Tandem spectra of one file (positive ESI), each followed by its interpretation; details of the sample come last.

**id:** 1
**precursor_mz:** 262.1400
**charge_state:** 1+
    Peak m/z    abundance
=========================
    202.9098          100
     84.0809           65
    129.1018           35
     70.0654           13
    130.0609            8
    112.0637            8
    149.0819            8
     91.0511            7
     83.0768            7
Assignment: Ion formula probably C10H20N3O5+. A better scan would help confirm this. Eluted at 14 s.
Assigned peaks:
  130.0609: C4H8N3O2+ (loss of C6H12O3)
  129.1018: C6H13N2O+ (loss of C4H7NO4)
  91.0511: C2H7N2O2+ (loss of C8H13NO3)
  84.0809: C5H10N+ (loss of C5H10N2O5)
  70.0654: C4H8N+ (loss of C6H12N2O5)

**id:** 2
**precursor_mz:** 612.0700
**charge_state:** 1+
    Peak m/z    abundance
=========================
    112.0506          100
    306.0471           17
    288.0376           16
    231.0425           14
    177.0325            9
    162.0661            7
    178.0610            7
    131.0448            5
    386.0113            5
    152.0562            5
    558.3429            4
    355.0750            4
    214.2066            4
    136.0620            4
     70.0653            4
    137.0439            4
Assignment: By mass alone: 112.0506 C4H6N3O+. Formula candidates: C16H25N5NaO15P2+, score 0.15. Eluted at 28 s.

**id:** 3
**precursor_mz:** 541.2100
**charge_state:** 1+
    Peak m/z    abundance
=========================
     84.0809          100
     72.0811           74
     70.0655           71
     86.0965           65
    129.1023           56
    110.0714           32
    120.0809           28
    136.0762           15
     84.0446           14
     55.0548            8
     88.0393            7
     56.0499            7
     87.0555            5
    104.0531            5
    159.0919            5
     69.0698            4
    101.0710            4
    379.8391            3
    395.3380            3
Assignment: By mass alone: 136.0762 C8H10NO+, 129.1023 C6H13N2O+, 120.0809 C8H10N+, 110.0714 C5H8N3+, 88.0393 C3H6NO2+, 87.0555 C3H7N2O+, 86.0965 C5H12N+, 84.0809 C5H10N+, 84.0446 C4H6NO+, 72.0811 C4H10N+, 70.0655 C4H8N+, 56.0499 C3H6N+, 55.0548 C4H7+. Formula candidates: C18H33N6O13+, score 0.08. Eluted at 190 s.

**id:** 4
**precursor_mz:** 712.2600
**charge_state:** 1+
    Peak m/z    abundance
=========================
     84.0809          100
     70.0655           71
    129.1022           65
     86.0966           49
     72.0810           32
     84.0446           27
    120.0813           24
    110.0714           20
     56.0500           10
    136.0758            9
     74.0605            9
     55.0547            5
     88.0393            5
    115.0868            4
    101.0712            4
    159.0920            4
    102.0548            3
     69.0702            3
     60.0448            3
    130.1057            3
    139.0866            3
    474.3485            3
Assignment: By mass alone: 136.0758 C8H10NO+, 129.1022 C6H13N2O+, 120.0813 C8H10N+, 110.0714 C5H8N3+, 86.0966 C5H12N+, 84.0809 C5H10N+, 84.0446 C4H6NO+, 74.0605 C3H8NO+, 72.0810 C4H10N+, 70.0655 C4H8N+, 56.0500 C3H6N+. Eluted at 195 s.

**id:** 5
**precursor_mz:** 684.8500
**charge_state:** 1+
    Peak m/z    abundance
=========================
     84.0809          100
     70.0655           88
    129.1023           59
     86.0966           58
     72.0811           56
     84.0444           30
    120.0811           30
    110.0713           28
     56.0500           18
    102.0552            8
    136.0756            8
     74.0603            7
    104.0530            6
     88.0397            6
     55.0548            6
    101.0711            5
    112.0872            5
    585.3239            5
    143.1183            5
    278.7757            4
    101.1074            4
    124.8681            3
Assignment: By mass alone: 136.0756 C8H10NO+, 129.1023 C6H13N2O+, 120.0811 C8H10N+, 112.0872 C5H10N3+, 110.0713 C5H8N3+, 102.0552 C4H8NO2+, 101.0711 C4H9N2O+, 88.0397 C3H6NO2+, 86.0966 C5H12N+, 84.0809 C5H10N+, 84.0444 C4H6NO+, 74.0603 C3H8NO+, 72.0811 C4H10N+, 70.0655 C4H8N+, 56.0500 C3H6N+. Eluted at 197 s.

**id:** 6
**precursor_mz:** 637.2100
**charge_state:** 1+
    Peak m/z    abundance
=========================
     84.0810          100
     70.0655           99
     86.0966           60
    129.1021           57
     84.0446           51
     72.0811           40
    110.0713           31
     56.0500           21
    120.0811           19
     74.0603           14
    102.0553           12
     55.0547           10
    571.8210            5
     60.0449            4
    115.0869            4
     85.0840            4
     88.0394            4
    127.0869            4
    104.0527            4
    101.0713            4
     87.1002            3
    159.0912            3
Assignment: By mass alone: 129.1021 C6H13N2O+, 120.0811 C8H10N+, 110.0713 C5H8N3+, 102.0553 C4H8NO2+, 86.0966 C5H12N+, 84.0810 C5H10N+, 84.0446 C4H6NO+, 74.0603 C3H8NO+, 72.0811 C4H10N+, 70.0655 C4H8N+, 56.0500 C3H6N+, 55.0547 C4H7+. Formula candidates: C26H33N6O13+, score 0.11. Eluted at 198 s.

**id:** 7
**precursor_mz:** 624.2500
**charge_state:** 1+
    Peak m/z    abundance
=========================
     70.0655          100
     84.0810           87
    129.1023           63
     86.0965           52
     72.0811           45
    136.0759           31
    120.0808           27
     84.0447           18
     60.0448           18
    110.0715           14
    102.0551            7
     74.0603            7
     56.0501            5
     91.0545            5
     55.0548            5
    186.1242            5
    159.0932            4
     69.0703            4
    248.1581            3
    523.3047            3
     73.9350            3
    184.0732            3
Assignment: By mass alone: 136.0759 C8H10NO+, 129.1023 C6H13N2O+, 120.0808 C8H10N+, 110.0715 C5H8N3+, 102.0551 C4H8NO2+, 91.0545 C7H7+, 86.0965 C5H12N+, 84.0810 C5H10N+, 84.0447 C4H6NO+, 74.0603 C3H8NO+, 72.0811 C4H10N+, 70.0655 C4H8N+, 60.0448 C2H6NO+. Eluted at 202 s.

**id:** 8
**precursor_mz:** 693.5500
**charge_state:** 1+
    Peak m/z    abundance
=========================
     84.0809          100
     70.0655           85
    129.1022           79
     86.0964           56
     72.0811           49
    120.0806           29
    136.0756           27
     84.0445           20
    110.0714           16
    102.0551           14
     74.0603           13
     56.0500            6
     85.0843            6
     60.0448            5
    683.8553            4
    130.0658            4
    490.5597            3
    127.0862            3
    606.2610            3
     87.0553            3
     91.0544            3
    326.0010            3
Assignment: By mass alone: 136.0756 C8H10NO+, 129.1022 C6H13N2O+, 120.0806 C8H10N+, 110.0714 C5H8N3+, 102.0551 C4H8NO2+, 86.0964 C5H12N+, 84.0809 C5H10N+, 84.0445 C4H6NO+, 74.0603 C3H8NO+, 72.0811 C4H10N+, 70.0655 C4H8N+, 60.0448 C2H6NO+, 56.0500 C3H6N+. Eluted at 203 s.

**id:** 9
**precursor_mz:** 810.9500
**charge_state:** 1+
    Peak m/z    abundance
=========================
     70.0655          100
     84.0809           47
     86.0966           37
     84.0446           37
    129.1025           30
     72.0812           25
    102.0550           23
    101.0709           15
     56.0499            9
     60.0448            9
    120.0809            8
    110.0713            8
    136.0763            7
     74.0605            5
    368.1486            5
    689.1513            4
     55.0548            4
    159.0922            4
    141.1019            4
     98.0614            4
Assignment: By mass alone: 129.1025 C6H13N2O+, 120.0809 C8H10N+, 110.0713 C5H8N3+, 102.0550 C4H8NO2+, 101.0709 C4H9N2O+, 86.0966 C5H12N+, 84.0809 C5H10N+, 84.0446 C4H6NO+, 74.0605 C3H8NO+, 72.0812 C4H10N+, 70.0655 C4H8N+, 60.0448 C2H6NO+, 56.0499 C3H6N+. Eluted at 207 s.

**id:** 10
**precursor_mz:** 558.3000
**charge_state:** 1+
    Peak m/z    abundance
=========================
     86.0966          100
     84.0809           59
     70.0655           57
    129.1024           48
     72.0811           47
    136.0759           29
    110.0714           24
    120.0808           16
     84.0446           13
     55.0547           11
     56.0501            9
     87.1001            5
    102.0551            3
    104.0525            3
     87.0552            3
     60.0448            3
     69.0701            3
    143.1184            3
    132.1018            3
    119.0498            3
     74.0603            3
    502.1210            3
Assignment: By mass alone: 136.0759 C8H10NO+, 129.1024 C6H13N2O+, 120.0808 C8H10N+, 110.0714 C5H8N3+, 86.0966 C5H12N+, 84.0809 C5H10N+, 84.0446 C4H6NO+, 72.0811 C4H10N+, 70.0655 C4H8N+, 55.0547 C4H7+. Eluted at 209 s.

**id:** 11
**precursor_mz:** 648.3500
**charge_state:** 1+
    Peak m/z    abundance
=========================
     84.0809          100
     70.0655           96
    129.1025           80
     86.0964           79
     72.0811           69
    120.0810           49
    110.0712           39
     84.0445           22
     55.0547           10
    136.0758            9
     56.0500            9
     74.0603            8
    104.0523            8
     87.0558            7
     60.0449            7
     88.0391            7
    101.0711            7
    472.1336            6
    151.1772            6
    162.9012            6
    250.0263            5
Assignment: By mass alone: 136.0758 C8H10NO+, 129.1025 C6H13N2O+, 120.0810 C8H10N+, 110.0712 C5H8N3+, 101.0711 C4H9N2O+, 88.0391 C3H6NO2+, 87.0558 C3H7N2O+, 86.0964 C5H12N+, 84.0809 C5H10N+, 84.0445 C4H6NO+, 74.0603 C3H8NO+, 72.0811 C4H10N+, 70.0655 C4H8N+, 60.0449 C2H6NO+, 56.0500 C3H6N+, 55.0547 C4H7+. Eluted at 210 s.

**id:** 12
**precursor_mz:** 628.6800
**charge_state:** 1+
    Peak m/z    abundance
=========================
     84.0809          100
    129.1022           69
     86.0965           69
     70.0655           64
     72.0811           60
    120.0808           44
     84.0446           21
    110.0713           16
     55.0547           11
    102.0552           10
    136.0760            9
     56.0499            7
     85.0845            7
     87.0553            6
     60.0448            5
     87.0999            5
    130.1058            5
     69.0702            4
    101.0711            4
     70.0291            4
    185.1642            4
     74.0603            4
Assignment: By mass alone: 136.0760 C8H10NO+, 129.1022 C6H13N2O+, 120.0808 C8H10N+, 110.0713 C5H8N3+, 102.0552 C4H8NO2+, 87.0553 C3H7N2O+, 86.0965 C5H12N+, 84.0809 C5H10N+, 84.0446 C4H6NO+, 72.0811 C4H10N+, 70.0655 C4H8N+, 60.0448 C2H6NO+, 56.0499 C3H6N+, 55.0547 C4H7+. Eluted at 211 s.

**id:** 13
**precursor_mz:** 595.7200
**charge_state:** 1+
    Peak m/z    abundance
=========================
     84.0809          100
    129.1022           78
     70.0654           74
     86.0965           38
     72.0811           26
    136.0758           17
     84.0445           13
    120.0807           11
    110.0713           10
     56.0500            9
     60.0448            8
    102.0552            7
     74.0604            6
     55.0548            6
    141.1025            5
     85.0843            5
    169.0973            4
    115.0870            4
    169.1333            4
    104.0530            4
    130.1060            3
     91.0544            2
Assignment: By mass alone: 141.1025 C7H13N2O+, 136.0758 C8H10NO+, 129.1022 C6H13N2O+, 120.0807 C8H10N+, 110.0713 C5H8N3+, 102.0552 C4H8NO2+, 86.0965 C5H12N+, 84.0809 C5H10N+, 84.0445 C4H6NO+, 74.0604 C3H8NO+, 72.0811 C4H10N+, 70.0654 C4H8N+, 60.0448 C2H6NO+, 55.0548 C4H7+. Eluted at 213 s.

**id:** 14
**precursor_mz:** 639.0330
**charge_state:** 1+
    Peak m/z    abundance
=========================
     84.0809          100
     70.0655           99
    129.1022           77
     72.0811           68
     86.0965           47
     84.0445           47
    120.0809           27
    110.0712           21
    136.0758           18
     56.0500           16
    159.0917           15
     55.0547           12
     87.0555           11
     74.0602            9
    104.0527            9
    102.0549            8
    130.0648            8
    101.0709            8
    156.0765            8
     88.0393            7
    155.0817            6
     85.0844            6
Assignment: By mass alone: 159.0917 C10H11N2+, 156.0765 C6H10N3O2+, 155.0817 C7H11N2O2+, 136.0758 C8H10NO+, 130.0648 C9H8N+, 129.1022 C6H13N2O+, 120.0809 C8H10N+, 110.0712 C5H8N3+, 102.0549 C4H8NO2+, 101.0709 C4H9N2O+, 88.0393 C3H6NO2+, 87.0555 C3H7N2O+, 86.0965 C5H12N+, 84.0809 C5H10N+, 84.0445 C4H6NO+, 74.0602 C3H8NO+, 72.0811 C4H10N+, 70.0655 C4H8N+, 56.0500 C3H6N+, 55.0547 C4H7+. Eluted at 225 s.

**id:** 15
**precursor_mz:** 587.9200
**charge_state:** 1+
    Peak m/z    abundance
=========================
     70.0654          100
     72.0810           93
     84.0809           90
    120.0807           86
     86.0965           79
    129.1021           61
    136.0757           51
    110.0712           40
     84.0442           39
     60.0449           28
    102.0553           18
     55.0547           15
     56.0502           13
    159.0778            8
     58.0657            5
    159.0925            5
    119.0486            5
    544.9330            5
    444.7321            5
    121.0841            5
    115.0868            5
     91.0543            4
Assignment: By mass alone: 136.0757 C8H10NO+, 129.1021 C6H13N2O+, 120.0807 C8H10N+, 110.0712 C5H8N3+, 102.0553 C4H8NO2+, 86.0965 C5H12N+, 84.0809 C5H10N+, 84.0442 C4H6NO+, 72.0810 C4H10N+, 70.0654 C4H8N+, 60.0449 C2H6NO+, 55.0547 C4H7+. Eluted at 231 s.

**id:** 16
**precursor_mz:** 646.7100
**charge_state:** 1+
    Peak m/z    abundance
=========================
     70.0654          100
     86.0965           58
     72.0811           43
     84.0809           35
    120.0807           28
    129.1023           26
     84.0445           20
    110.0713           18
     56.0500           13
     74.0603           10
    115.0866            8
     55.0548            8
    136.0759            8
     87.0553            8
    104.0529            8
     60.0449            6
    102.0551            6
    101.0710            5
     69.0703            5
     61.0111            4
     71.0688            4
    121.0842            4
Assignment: By mass alone: 136.0759 C8H10NO+, 129.1023 C6H13N2O+, 120.0807 C8H10N+, 115.0866 C5H11N2O+, 110.0713 C5H8N3+, 102.0551 C4H8NO2+, 87.0553 C3H7N2O+, 86.0965 C5H12N+, 84.0809 C5H10N+, 84.0445 C4H6NO+, 74.0603 C3H8NO+, 72.0811 C4H10N+, 70.0654 C4H8N+, 60.0449 C2H6NO+, 56.0500 C3H6N+, 55.0548 C4H7+. Eluted at 241 s.

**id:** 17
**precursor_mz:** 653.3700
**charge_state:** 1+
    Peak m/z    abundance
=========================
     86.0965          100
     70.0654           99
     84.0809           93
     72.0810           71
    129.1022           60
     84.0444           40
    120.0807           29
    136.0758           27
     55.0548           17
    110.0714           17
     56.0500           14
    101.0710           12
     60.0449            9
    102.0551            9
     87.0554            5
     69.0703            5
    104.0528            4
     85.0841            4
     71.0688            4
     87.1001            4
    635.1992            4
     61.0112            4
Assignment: By mass alone: 136.0758 C8H10NO+, 129.1022 C6H13N2O+, 120.0807 C8H10N+, 110.0714 C5H8N3+, 102.0551 C4H8NO2+, 101.0710 C4H9N2O+, 87.0554 C3H7N2O+, 86.0965 C5H12N+, 84.0809 C5H10N+, 84.0444 C4H6NO+, 72.0810 C4H10N+, 70.0654 C4H8N+, 69.0703 C5H9+, 60.0449 C2H6NO+, 56.0500 C3H6N+. Eluted at 244 s.

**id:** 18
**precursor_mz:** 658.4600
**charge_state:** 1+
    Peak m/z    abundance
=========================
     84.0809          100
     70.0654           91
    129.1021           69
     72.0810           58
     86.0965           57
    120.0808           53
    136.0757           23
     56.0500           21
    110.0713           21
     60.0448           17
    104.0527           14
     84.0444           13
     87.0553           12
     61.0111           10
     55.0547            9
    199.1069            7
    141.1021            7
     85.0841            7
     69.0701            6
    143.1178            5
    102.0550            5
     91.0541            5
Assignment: By mass alone: 143.1178 C7H15N2O+, 141.1021 C7H13N2O+, 136.0757 C8H10NO+, 129.1021 C6H13N2O+, 120.0808 C8H10N+, 110.0713 C5H8N3+, 102.0550 C4H8NO2+, 87.0553 C3H7N2O+, 86.0965 C5H12N+, 84.0809 C5H10N+, 84.0444 C4H6NO+, 72.0810 C4H10N+, 70.0654 C4H8N+, 69.0701 C5H9+, 60.0448 C2H6NO+, 56.0500 C3H6N+, 55.0547 C4H7+. Eluted at 255 s.

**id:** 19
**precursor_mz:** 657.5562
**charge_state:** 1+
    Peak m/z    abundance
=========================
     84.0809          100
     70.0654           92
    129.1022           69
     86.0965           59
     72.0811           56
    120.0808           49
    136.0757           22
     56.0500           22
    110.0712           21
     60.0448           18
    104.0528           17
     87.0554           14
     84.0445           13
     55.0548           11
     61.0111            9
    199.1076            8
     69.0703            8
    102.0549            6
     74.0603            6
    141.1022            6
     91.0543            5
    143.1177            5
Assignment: Formula candidates: C41H73N2O4+, score 0.81. If C41H73N2O4+: main product ions: 199.1076 C9H15N2O3+, 143.1177 C7H15N2O+, 141.1022 C7H13N2O+, 136.0757 C8H10NO+, 129.1022 C6H13N2O+, 120.0808 C8H10N+, 102.0549 C4H8NO2+, 91.0543 C7H7+, 87.0554 C3H7N2O+, 86.0965 C5H12N+, 84.0809 C5H10N+, 84.0445 C4H6NO+, 74.0603 C3H8NO+, 72.0811 C4H10N+, 70.0654 C4H8N+, 69.0703 C5H9+, 60.0448 C2H6NO+, 56.0500 C3H6N+, 55.0548 C4H7+. Eluted at 255 s.

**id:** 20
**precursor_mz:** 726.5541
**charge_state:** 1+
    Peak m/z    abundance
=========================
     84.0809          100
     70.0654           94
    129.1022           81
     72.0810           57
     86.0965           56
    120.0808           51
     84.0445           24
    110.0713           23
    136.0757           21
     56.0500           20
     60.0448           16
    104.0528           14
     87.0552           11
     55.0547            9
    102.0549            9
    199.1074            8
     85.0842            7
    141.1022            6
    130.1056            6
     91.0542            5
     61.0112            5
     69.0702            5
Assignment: By mass alone: 141.1022 C7H13N2O+, 136.0757 C8H10NO+, 129.1022 C6H13N2O+, 120.0808 C8H10N+, 110.0713 C5H8N3+, 102.0549 C4H8NO2+, 91.0542 C7H7+, 87.0552 C3H7N2O+, 86.0965 C5H12N+, 84.0809 C5H10N+, 84.0445 C4H6NO+, 72.0810 C4H10N+, 70.0654 C4H8N+, 69.0702 C5H9+, 60.0448 C2H6NO+, 56.0500 C3H6N+, 55.0547 C4H7+. Eluted at 255 s.

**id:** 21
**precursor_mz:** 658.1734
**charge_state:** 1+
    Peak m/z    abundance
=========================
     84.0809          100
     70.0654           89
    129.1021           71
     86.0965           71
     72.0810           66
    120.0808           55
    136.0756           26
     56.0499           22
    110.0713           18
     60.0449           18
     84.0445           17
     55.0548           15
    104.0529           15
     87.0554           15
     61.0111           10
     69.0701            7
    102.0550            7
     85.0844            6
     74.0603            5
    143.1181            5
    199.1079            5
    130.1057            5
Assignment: By mass alone: 143.1181 C7H15N2O+, 136.0756 C8H10NO+, 129.1021 C6H13N2O+, 120.0808 C8H10N+, 110.0713 C5H8N3+, 102.0550 C4H8NO2+, 87.0554 C3H7N2O+, 86.0965 C5H12N+, 84.0809 C5H10N+, 84.0445 C4H6NO+, 74.0603 C3H8NO+, 72.0810 C4H10N+, 70.0654 C4H8N+, 69.0701 C5H9+, 60.0449 C2H6NO+, 56.0499 C3H6N+, 55.0548 C4H7+. Eluted at 256 s.

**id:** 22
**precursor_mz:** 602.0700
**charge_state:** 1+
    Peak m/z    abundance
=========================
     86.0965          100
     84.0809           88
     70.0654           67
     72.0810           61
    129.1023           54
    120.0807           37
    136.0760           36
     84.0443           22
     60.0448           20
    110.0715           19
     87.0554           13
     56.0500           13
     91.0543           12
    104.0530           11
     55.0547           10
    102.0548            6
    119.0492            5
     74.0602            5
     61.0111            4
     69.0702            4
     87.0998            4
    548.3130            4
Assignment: By mass alone: 136.0760 C8H10NO+, 129.1023 C6H13N2O+, 120.0807 C8H10N+, 110.0715 C5H8N3+, 102.0548 C4H8NO2+, 91.0543 C7H7+, 87.0554 C3H7N2O+, 86.0965 C5H12N+, 84.0809 C5H10N+, 84.0443 C4H6NO+, 72.0810 C4H10N+, 70.0654 C4H8N+, 60.0448 C2H6NO+, 56.0500 C3H6N+, 55.0547 C4H7+. Eluted at 259 s.

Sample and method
Organism: Mus musculus
MS platform: Q Exactive
Preparation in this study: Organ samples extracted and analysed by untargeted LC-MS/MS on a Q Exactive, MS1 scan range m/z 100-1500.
Sex: female
Material: thymus
Project: ABX 3D Mouse Plates 22-28
Repository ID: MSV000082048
